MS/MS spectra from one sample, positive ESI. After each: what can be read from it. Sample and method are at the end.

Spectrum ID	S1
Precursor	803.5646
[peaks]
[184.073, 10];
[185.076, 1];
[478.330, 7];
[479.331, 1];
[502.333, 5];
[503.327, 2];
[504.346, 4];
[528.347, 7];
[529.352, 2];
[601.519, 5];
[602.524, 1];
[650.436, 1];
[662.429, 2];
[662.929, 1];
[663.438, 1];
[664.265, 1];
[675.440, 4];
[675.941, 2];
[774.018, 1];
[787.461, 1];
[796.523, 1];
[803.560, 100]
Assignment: Best ion formula, uncertain: C43H81NO10P+. What was isolated is the M+1 isotope of that ion. Eluted at 6.5 min.

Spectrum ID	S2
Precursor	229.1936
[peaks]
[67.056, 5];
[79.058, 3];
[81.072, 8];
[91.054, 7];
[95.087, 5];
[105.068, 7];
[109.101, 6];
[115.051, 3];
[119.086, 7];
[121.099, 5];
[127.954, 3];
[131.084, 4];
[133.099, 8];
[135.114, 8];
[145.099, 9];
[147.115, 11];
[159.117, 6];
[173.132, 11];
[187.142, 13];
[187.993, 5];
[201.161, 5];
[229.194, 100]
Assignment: The ion is C17H25+. This scan alone may not settle the call. Eluted at 10.6 min.

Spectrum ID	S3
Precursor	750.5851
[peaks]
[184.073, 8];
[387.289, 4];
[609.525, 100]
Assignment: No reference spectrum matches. Tentative formulas, best first: C44H80NO8+, score 0.22. Eluted at 6.7 min.

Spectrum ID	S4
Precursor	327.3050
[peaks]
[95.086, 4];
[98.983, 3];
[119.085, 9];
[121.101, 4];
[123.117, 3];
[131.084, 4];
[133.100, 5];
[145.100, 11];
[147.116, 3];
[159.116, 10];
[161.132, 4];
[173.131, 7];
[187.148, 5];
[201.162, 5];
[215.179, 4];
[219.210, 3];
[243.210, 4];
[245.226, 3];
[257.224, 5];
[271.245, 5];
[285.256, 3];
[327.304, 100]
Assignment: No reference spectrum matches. Tentative formulas, best first: C24H39+, score 0.80. Assuming C24H39+: fragment formulas: 201.162 C15H21+, 173.131 C13H17+, 159.116 C12H15+, 145.100 C11H13+, 133.100 C10H13+, 119.085 C9H11+. Eluted at 10.7 min.

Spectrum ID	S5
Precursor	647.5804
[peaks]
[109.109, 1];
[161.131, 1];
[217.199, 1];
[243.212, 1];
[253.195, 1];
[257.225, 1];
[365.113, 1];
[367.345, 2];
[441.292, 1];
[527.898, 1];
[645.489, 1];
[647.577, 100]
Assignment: Best ion formula, uncertain: C45H75O2+. This scan alone may not settle the call. Eluted at 11.3 min.

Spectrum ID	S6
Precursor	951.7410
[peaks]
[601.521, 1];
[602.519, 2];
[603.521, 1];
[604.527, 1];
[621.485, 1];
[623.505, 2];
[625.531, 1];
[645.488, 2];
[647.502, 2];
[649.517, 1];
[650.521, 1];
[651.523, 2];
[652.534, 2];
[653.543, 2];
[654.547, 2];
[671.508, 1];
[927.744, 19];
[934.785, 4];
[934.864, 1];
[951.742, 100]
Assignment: Best ion formula, uncertain: C61H100NaO6+. Eluted at 10.2 min.

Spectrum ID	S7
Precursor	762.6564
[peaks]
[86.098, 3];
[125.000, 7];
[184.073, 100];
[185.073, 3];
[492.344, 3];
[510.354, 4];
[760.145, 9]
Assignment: A weak lead: SM 38:0;O2, C43H89N2O6P, [M+H]+. What was isolated is the M+1 isotope of that ion. Eluted at 7.3 min.

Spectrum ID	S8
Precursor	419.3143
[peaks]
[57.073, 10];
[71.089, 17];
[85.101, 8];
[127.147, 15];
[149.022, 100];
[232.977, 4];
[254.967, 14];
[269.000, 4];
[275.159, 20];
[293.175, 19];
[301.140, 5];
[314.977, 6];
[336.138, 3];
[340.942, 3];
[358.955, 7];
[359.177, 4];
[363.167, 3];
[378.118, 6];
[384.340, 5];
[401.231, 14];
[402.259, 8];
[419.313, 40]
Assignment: Best ion formula, uncertain: C26H43O4+. The call may need more than this one scan. Eluted at 11.7 min.

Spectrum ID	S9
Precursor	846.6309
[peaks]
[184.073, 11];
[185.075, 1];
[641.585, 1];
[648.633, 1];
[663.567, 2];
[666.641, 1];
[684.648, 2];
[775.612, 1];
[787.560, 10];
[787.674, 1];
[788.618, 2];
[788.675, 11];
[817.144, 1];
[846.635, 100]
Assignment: Best ion formula, uncertain: C48H90NNaO7P+. This scan alone may not settle the call. Eluted at 7.8 min.

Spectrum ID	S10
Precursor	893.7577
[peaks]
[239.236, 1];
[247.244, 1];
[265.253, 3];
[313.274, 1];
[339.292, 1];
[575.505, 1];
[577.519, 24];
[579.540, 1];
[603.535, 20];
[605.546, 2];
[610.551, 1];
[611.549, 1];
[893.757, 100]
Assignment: Peaks explained: 575.505 C37H67O4+, 265.253 C18H33O+, 239.236 C16H31O+. Best ion formula, uncertain: C56H102NaO6+. Eluted at 10.6 min.

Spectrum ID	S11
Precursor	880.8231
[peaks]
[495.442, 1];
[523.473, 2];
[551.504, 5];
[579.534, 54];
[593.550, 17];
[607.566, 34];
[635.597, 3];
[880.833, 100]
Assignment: Best ion formula, uncertain: C55H108NO6+. What was isolated is the M+2 isotope of that ion. Eluted at 11.0 min.

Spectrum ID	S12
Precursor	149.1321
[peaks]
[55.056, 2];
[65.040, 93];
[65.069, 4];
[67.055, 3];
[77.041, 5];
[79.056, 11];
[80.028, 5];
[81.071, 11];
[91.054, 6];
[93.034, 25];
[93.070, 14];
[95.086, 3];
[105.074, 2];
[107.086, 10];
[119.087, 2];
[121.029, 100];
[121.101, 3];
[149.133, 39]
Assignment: Best ion formula, uncertain: C11H17+. This scan alone may not settle the call. Eluted at 10.7 min.

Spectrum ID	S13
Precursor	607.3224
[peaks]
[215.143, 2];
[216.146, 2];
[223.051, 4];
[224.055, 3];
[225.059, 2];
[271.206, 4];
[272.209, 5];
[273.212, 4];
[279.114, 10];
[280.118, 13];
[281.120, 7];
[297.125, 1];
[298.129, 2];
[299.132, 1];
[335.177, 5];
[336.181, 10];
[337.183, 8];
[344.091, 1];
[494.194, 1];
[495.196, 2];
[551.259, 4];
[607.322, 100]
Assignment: Best ion formula, uncertain: C33H51O6P2+. What was isolated is the M+2 isotope of that ion. Eluted at 7.3 min.

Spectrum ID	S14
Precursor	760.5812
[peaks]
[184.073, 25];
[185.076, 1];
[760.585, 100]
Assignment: Ion C42H83NO8P+, likely [M+H]+ of C42H82NO8P; structure open. Eluted at 8.8 min.

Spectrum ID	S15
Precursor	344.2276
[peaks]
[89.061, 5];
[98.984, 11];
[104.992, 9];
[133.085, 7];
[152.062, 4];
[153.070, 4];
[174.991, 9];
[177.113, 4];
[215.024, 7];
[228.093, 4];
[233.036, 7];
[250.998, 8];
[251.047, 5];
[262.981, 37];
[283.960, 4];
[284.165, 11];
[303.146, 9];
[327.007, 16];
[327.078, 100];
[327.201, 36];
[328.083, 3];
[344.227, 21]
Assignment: Best ion formula, uncertain: C14H34NO8+. The call may need more than this one scan. Some main peaks are unassigned, so the spectrum may be mixed. Eluted at 11.8 min.

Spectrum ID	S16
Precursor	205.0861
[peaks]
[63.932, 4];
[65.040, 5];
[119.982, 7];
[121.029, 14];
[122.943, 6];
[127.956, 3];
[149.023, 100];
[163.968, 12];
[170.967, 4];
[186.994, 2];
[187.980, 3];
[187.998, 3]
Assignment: Fragments: 149.023 C8H5O3+, 121.029 C7H5O2+. Likely Monobutyl phthalate, CCCCOC(=O)c1ccccc1C(=O)O or a close isomer (C12H14O4, [M+H-H2O]+). Eluted at 9.6 min.
Candidates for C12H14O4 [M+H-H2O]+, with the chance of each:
0.40 Monobutyl phthalate, CCCCOC(=O)c1ccccc1C(=O)O
0.60 none of these

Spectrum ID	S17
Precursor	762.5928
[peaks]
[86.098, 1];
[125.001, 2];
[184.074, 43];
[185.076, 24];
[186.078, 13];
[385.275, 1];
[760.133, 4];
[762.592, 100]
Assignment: Probably PC 34:1, C42H82NO8P, as [M+H]+. What was isolated is the M+2 isotope of that ion. Eluted at 6.8 min.

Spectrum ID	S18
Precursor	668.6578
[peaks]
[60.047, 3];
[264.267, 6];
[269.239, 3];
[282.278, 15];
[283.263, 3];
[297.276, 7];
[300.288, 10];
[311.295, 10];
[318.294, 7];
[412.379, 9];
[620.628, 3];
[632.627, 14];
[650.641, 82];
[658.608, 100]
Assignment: Fragment formulas: 650.641 C42H84NO3+, 282.278 C18H36NO+. The ion is C42H86NO4+. Eluted at 8.7 min.

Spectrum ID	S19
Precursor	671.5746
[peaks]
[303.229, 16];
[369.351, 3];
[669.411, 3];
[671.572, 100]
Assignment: A weak lead: CE 18:2, C45H76O2, [M+Na]+. Another ion of the same compound would help confirm this. Eluted at 10.6 min.

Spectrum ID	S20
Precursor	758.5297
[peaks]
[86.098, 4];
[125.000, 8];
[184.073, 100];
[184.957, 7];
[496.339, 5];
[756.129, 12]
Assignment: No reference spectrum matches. Tentative formulas, best first: C39H78NNaO9P+, score 0.24. Eluted at 6.5 min.

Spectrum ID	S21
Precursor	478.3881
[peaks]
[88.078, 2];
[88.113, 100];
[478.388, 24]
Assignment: Best ion formula, uncertain: C29H52NO4+. Eluted at 9.9 min.

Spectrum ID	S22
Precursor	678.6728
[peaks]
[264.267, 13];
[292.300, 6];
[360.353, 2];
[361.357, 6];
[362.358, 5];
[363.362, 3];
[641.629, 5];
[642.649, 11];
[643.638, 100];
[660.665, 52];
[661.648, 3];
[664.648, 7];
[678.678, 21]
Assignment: Fragments: 660.665 C44H86NO2+, 643.638 C44H83O2+, 292.300 C20H38N+, 264.267 C18H34N+. A weak lead: Cer 44:1;O2, C44H87NO3, [M+H]+. Eluted at 9.3 min.

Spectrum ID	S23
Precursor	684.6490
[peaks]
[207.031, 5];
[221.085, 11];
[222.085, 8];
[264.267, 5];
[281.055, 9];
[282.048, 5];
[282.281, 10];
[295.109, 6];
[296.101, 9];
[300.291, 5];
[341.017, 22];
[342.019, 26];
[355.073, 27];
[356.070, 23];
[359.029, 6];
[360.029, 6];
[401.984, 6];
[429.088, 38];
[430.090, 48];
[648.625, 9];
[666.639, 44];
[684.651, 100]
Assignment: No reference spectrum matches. Formula: undetermined. Neutral losses: H2O to 666.639, 2 H2O to 648.625. Eluted at 8.0 min.

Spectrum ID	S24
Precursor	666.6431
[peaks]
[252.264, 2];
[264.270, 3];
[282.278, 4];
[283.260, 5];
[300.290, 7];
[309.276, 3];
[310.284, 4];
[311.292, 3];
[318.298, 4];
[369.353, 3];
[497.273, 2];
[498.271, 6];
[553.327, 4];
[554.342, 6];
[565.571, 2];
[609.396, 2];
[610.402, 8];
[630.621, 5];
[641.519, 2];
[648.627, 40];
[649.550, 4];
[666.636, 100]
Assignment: Ion C42H84NO4+, likely [M+H]+ of C42H83NO4; structure open. This scan alone may not settle the call. Eluted at 7.7 min.

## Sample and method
Species: Homo sapiens
Preparation in this study: Serum lipid extraction.
Clinical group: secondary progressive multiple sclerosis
Material: serum
Method: LC-QTOF positive mode
Dataset: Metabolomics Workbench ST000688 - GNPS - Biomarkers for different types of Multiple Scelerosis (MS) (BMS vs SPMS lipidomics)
Tags: Metabolomics Workbench, ST000688, MS analysis
